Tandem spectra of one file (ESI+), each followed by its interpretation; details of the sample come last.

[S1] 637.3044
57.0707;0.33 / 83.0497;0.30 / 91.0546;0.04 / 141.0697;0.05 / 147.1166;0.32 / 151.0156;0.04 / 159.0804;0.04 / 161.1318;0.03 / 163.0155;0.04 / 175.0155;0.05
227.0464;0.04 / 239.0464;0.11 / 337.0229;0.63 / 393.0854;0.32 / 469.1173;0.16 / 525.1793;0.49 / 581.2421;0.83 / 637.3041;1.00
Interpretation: Ion formula probably C33H51O8P2+. It comes off at 6.0 min.

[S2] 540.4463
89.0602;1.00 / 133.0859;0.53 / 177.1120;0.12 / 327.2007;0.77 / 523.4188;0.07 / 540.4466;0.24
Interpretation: Tentatively CCCCCCCCCCCCCCOCCOCCOCCOCCOCCOCCOCCO or a related isomer (C28H58O8, [M+NH4]+). Confidence 0.61. It comes off at 6.0 min.
Chance of each structure for C28H58O8 [M+NH4]+: 61% CCCCCCCCCCCCCCOCCOCCOCCOCCOCCOCCOCCO; 39% not listed

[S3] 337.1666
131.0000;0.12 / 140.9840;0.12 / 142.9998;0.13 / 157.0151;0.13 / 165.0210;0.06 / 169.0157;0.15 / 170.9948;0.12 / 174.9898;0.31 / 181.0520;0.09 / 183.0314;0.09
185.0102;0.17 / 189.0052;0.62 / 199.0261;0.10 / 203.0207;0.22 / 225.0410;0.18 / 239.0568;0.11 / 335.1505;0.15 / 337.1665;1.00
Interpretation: Reads as metal adduct ion. Confidence 0.88. It comes off at 6.0 min.

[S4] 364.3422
57.0708;0.05 C4H9+ / 71.0863;0.05 C5H11+ / 85.1017;0.04 C6H13+ / 89.0605;0.85 / 107.0710;0.03 / 133.0861;0.05 / 151.0966;1.00 C6H15O4+ / 210.9130;0.02 / 223.1512;0.02 / 260.0844;0.03
282.2804;0.03 / 292.9555;0.02 / 347.3162;0.04
Interpretation: Tentatively 2-[2-(2-tetradecoxyethoxy)ethoxy]ethanol, CCCCCCCCCCCCCCOCCOCCOCCO or a related isomer (C20H42O4, [M+NH4]+). Class: Organooxygen compounds. Confidence 0.60. It comes off at 6.0 min.
Chance of each structure for C20H42O4 [M+NH4]+: 60% 2-[2-(2-tetradecoxyethoxy)ethoxy]ethanol, CCCCCCCCCCCCCCOCCOCCOCCO; 40% not listed

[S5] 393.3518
55.0552;0.20 C4H7+ / 57.0709;0.23 C4H9+ / 67.0549;0.15 C5H7+ / 69.0707;0.39 C5H9+ / 81.0706;0.82 C6H9+ / 83.0862;0.96 C6H11+ / 93.0703;0.17 C7H9+ / 95.0860;0.29 C7H11+ / 97.1017;0.21 C7H13+ / 105.0705;0.22 C8H9+
107.0861;0.21 C8H11+ / 109.1015;0.23 C8H13+ / 133.1010;0.20 C10H13+ / 145.1010;0.36 C11H13+ / 147.1170;0.22 C11H15+ / 157.1012;0.43 C12H13+ / 159.1169;0.32 C12H15+ / 393.3513;1.00 precursor
Interpretation: Ion formula probably C29H45+. Confidence 0.83. It comes off at 6.0 min.
Chance of each structure: 8% 7alpha-Hydroxystigmasterol, CCC(C=CC(C)C1CCC2C3C(O)C=C4CC(O)CCC4(C)C3CCC12C)C(C)C as [M+H-2H2O]+; 5% CCC(C=CC(C)C1CCC2C3C=CC4=CC=CCC4(C)C3CCC12C)C(C)C as [M+H]+; 5% CCC(C=CC(C)C1CCC2C3CC=C4CC(O)CC(O)C4(C)C3CCC12C)C(C)C as [M+H-2H2O]+; 82% not listed

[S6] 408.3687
57.0706;0.03 / 71.0862;0.03 / 89.0603;0.79 / 107.0705;0.06 C4H11O3+ / 133.0859;0.30 / 151.0964;0.05 C6H15O4+ / 177.1116;0.06 / 195.1226;1.00 C8H19O5+ / 391.3403;0.10
Interpretation: Tentatively 2-[2-[2-(2-tetradecoxyethoxy)ethoxy]ethoxy]ethanol, CCCCCCCCCCCCCCOCCOCCOCCOCCO or a related isomer (C22H46O5, [M+NH4]+). Class: Organooxygen compounds. Confidence 0.64. It comes off at 6.0 min.
Chance of each structure for C22H46O5 [M+NH4]+: 64% 2-[2-[2-(2-tetradecoxyethoxy)ethoxy]ethoxy]ethanol, CCCCCCCCCCCCCCOCCOCCOCCOCCO; 36% not listed

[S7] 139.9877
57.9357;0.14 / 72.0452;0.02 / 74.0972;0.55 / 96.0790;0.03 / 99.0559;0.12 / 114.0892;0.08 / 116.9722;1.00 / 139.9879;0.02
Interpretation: Reads as inorganic or metal-containing ion. This scan alone may not settle the call. Confidence 0.78. It comes off at 6.1 min.

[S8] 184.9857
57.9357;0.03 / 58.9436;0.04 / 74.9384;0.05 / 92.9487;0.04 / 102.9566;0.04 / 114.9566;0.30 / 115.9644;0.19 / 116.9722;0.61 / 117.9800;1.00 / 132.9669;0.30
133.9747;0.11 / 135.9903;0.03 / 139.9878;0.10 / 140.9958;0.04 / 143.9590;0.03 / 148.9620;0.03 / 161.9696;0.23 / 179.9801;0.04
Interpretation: Reads as inorganic or metal-containing ion. Confidence 0.80. It comes off at 6.2 min.

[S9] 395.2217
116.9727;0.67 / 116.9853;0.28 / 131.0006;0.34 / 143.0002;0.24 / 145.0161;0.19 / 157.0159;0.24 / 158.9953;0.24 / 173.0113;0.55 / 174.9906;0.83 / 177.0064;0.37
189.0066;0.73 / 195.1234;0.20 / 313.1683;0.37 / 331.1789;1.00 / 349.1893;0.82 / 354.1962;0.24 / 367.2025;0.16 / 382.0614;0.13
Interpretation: No formula scored well. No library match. It comes off at 6.3 min.

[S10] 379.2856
91.0551;0.02 / 93.0706;0.09 C7H9+ / 105.0705;0.05 C8H9+ / 107.0862;0.18 C8H11+ / 109.1018;0.02 / 121.0653;0.05 C8H9O+ / 133.1017;0.30 C10H13+ / 135.1171;0.10 C10H15+ / 161.0966;0.24 C11H13O+ / 179.1071;1.00 C11H15O2+
184.8903;0.02 / 197.1179;0.05 C11H17O3+ / 379.2856;0.11 precursor
Interpretation: C23H39O4+; most likely C23H38O4 as [M+H]+. No structure assigned. Confidence 0.82. It comes off at 6.3 min.
Chance of each structure for C23H38O4 [M+H]+: 19% CCCCCCCCCCCC(=O)OC1CC(C)(C)C2=CC(=O)OC2(C)C1 (in silico); 81% not listed

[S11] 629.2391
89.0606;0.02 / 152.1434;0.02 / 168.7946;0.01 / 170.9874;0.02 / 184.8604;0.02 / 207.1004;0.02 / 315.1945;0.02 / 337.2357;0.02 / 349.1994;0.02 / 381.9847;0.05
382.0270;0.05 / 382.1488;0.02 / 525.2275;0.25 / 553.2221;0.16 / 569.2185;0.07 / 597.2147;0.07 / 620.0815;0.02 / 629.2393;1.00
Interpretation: Precursor loses CH4O to 597.2147, C2H4O2 to 569.2185. Low-mass fragments fit 152.1434 C10H18N+, 89.0606 C4H9O2+. No formula scored well. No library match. It comes off at 6.3 min.

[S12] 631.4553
207.1005;0.07 C10H16NaO3+ / 303.7087;0.02 / 319.2251;0.11 C18H32NaO3+ / 321.2429;0.04 / 349.1990;0.04 C18H30NaO5+ / 502.3569;0.02 / 503.3345;0.41 C28H48NaO6+ / 504.3778;0.04 / 524.8337;0.02 / 543.3656;0.08 C31H52NaO6+
613.4433;0.37 C36H62NaO6+ / 631.4579;1.00 precursor
Interpretation: C36H64NaO7+; most likely C36H64O7 as [M+Na]+. No structure assigned. This ion alone may not settle the call. Confidence 0.84. It comes off at 6.4 min.

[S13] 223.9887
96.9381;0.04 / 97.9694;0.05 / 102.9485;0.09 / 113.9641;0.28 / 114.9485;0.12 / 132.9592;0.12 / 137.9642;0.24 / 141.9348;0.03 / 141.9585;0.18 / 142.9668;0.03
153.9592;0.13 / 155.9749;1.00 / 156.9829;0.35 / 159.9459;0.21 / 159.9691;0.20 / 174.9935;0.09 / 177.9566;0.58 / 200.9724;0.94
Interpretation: Reads as inorganic or metal-containing ion. Confidence 0.80. It comes off at 6.4 min.

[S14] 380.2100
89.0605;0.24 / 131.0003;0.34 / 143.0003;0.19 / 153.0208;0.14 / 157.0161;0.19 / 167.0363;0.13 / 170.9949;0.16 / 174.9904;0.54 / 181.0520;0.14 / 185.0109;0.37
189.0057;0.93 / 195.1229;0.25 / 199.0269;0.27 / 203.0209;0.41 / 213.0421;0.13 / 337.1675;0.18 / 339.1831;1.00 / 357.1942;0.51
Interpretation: Reads as metal adduct ion. Confidence 0.65. It comes off at 6.4 min.

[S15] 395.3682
57.0707;0.08 C4H9+ / 67.0549;0.08 C5H7+ / 69.0705;0.08 C5H9+ / 71.0862;0.10 C5H11+ / 81.0706;0.43 C6H9+ / 84.0449;0.13 / 85.1019;0.07 C6H13+ / 89.0601;0.09 / 95.0859;0.12 C7H11+ / 105.0699;0.22 C8H9+
131.0850;0.08 / 133.1013;0.26 C10H13+ / 145.1013;0.37 C11H13+ / 147.1165;0.28 C11H15+ / 159.1163;0.33 / 195.1229;0.09 / 331.1771;0.10 / 395.3667;1.00 precursor
Interpretation: C29H47+; most likely C29H50O2 as [M+H-2H2O]+. No structure assigned. Confidence 0.81. It comes off at 6.4 min.

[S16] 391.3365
57.0709;0.08 C4H9+ / 67.0552;0.11 C5H7+ / 69.0708;0.09 C5H9+ / 81.0707;0.55 C6H9+ / 93.0705;0.06 C7H9+ / 95.0862;1.00 C7H11+ / 107.0862;0.08 C8H11+ / 109.1017;0.14 C8H13+ / 121.1017;0.06 C9H13+ / 133.1013;0.06 C10H13+
137.1326;0.39 C10H17+ / 145.1012;0.09 C11H13+ / 147.1173;0.06 C11H15+ / 149.0235;0.14 / 157.1014;0.10 C12H13+ / 159.1171;0.08 C12H15+ / 307.2422;0.09 C23H31+ / 391.3361;0.36 precursor
Interpretation: Ion formula probably C29H43+. Confidence 0.70. It comes off at 6.4 min.

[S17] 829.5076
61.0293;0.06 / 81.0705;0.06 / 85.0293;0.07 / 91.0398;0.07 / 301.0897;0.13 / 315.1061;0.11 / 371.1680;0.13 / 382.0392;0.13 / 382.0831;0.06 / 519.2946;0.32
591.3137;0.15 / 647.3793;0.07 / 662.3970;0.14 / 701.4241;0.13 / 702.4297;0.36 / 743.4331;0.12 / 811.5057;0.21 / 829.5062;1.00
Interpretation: Low-mass fragments fit 91.0398 C3H7O3+, 85.0293 C4H5O2+, 81.0705 C6H9+, 61.0293 C2H5O2+. No formula scored well. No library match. It comes off at 6.4 min.

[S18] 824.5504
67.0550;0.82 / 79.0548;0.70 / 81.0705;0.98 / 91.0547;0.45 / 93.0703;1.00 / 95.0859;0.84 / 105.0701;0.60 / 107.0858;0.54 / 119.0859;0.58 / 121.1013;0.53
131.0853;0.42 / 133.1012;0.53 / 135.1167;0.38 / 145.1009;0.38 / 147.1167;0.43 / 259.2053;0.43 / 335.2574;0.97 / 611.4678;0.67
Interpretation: Low-mass fragments fit 147.1167 C11H15+, 135.1167 C10H15+, 133.1012 C10H13+, 131.0853 C10H11+, 121.1013 C9H13+, 119.0859 C9H11+, 107.0858 C8H11+, 105.0701 C8H9+, 95.0859 C7H11+, 93.0703 C7H9+, 91.0547 C7H7+, 81.0705 C6H9+, 79.0548 C6H7+, 67.0550 C5H7+. Commonly read as 91.0547 (benzyl or tropylium), though other structures fit. No formula scored well. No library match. It comes off at 6.5 min.

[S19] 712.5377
60.0452;0.08 C2H6NO+ / 67.0551;0.40 C5H7+ / 79.0549;0.09 C6H7+ / 81.0708;0.34 C6H9+ / 82.0659;0.29 C5H8N+ / 95.0862;0.19 C7H11+ / 109.1015;0.11 C8H13+ / 119.0863;0.10 C9H11+ / 131.0858;0.17 C10H11+ / 145.1011;0.10 C11H13+
243.2109;0.23 C18H27+ / 260.2377;1.00 C18H30N+ / 278.2485;0.09 C18H32NO+ / 382.0293;0.21 / 382.0752;0.15 / 514.4642;0.17 C34H60NO2+ / 532.4734;0.52 C34H62NO3+ / 694.5266;0.51 C40H72NO8+
Interpretation: Tentatively the lipid HexCer 34:3;O3 (C40H73NO9, [M+H]+). Confidence 0.58. It comes off at 6.5 min.

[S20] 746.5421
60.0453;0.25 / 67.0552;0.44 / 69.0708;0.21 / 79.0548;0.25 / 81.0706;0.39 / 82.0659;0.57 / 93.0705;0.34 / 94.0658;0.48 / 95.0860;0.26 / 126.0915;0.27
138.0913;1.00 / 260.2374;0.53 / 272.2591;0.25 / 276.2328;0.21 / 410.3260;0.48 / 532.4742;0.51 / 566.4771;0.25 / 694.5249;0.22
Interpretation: Candidate ion formulas, none certain: C40H76NO11+ (score 0.70, explains 96%). Assuming C40H76NO11+: fragment formulas: 532.4742 C34H62NO3+, 410.3260 C24H44NO4+, 276.2328 C18H30NO+, 272.2591 C16H34NO2+, 260.2374 C18H30N+, 138.0913 C8H12NO+, 126.0915 C7H12NO+, 95.0860 C7H11+, 94.0658 C6H8N+, 93.0705 C7H9+, 82.0659 C5H8N+, 81.0706 C6H9+, 79.0548 C6H7+, 69.0708 C5H9+, 67.0552 C5H7+, 60.0453 C2H6NO+. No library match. It comes off at 6.5 min.

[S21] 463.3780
57.0708;0.18 C4H9+ / 69.0707;0.28 C5H9+ / 71.0863;0.15 C5H11+ / 83.0862;0.20 C6H11+ / 97.1017;0.14 C7H13+ / 107.0860;0.11 C8H11+ / 137.0597;0.27 C8H9O2+ / 139.0753;0.34 C8H11O2+ / 151.0754;0.14 C9H11O2+ / 165.0542;0.16
177.0908;1.00 C11H13O2+ / 179.0701;0.19 C10H11O3+ / 399.3622;0.15 C28H47O+ / 403.3562;0.21 / 417.3723;0.19 C28H49O2+ / 427.3562;0.24 / 445.3675;0.83 C29H49O3+ / 463.3824;0.24 precursor
Interpretation: C29H51O4+; most likely C29H50O4 as [M+H]+. No structure assigned. Confidence 0.87. It comes off at 6.5 min.
Chance of each structure for C29H50O4 [M+H]+: 12% CC1=C(C)C(=O)C2(CCC(C)(O)CCCC(C)CCCC(C)CCCC(C)C)OC2(C)C1=O; 8% Alpha-Tocospiro A, CC(=O)C1(O)C(C)=C(C)C(=O)C12CCC(C)(CCCC(C)CCCC(C)CCCC(C)C)O2; 8% CC1=C(CCC(C)(O)CCCC(C)CCCC(C)CCCC(C)C)C(=O)C2(C)OC2(C)C1=O; 6% CC(=O)C12OC(C)(CCCC(C)CCCC(C)CCCC(C)C)CCC1(O)C(=O)C(C)=C2C; 4% CC1=C(C)C(=O)C2(CCC(C)(CCCC(C)CCCC(C)CCCC(C)C)O2)C(C)(O)C1=O; 62% not listed

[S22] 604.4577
67.0549;0.15 C5H7+ / 69.0705;0.12 C5H9+ / 79.0549;0.33 C6H7+ / 81.0704;0.20 C6H9+ / 83.0858;0.05 C6H11+ / 91.0545;0.09 C7H7+ / 93.0703;0.43 C7H9+ / 95.0858;0.18 C7H11+ / 105.0701;0.10 C8H9+ / 107.0858;0.26 C8H11+
109.1013;0.11 C8H13+ / 119.0854;0.12 C9H11+ / 121.1012;0.29 C9H13+ / 131.0853;0.05 C10H11+ / 133.1015;0.14 C10H13+ / 135.1167;0.34 C10H15+ / 149.1322;0.17 C11H17+ / 277.2157;1.00
Interpretation: Ion formula probably C36H62NO6+. Confidence 0.58. It comes off at 6.5 min.

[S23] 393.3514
67.0551;0.12 C5H7+ / 69.0707;0.11 C5H9+ / 81.0705;0.46 C6H9+ / 93.0704;0.12 C7H9+ / 95.0860;0.79 C7H11+ / 107.0860;0.15 C8H11+ / 109.1015;0.25 C8H13+ / 121.1011;0.12 C9H13+ / 123.1169;0.11 C9H15+ / 133.1012;0.11 C10H13+
135.1164;0.14 C10H15+ / 137.1324;0.41 C10H17+ / 147.1165;0.22 C11H15+ / 149.1328;0.12 C11H17+ / 159.1170;0.14 C12H15+ / 161.1324;0.19 C12H17+ / 255.2098;0.13 / 393.3516;1.00 precursor
Interpretation: Ion formula probably C29H45+. Confidence 0.87. It comes off at 6.6 min.

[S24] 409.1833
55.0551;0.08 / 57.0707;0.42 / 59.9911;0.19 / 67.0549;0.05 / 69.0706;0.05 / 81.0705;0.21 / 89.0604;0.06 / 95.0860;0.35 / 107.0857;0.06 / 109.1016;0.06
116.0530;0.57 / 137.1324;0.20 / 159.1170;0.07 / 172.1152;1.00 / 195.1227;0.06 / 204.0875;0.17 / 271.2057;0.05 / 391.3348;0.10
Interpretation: Ion formula probably C19H30NaO8+. This spectrum alone may not be enough to confirm it. Much of the strong signal is not assigned to this ion. It comes off at 6.6 min.

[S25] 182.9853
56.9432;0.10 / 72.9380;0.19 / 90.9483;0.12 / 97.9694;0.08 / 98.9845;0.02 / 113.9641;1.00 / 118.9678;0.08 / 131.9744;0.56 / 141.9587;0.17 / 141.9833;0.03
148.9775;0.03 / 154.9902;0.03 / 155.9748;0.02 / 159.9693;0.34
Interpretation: Reads as inorganic or metal-containing ion. Confidence 0.80. It comes off at 6.6 min.

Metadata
Organism: Omphalea bracteata
Mass spectrometer: Q Exactive
Study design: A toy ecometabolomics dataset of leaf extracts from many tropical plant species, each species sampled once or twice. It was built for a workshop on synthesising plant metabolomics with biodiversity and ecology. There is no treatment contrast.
Preparation in this study: Leaves extracted with 100% ethyl acetate, C18 solid phase extraction, reverse phase C18 LC-MS on Q Exactive, positive electrospray ionization.
Sample: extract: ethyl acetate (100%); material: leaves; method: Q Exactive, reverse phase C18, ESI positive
Dataset: sdiv ecometabolomics toydataset
Keywords: ecometabolomics
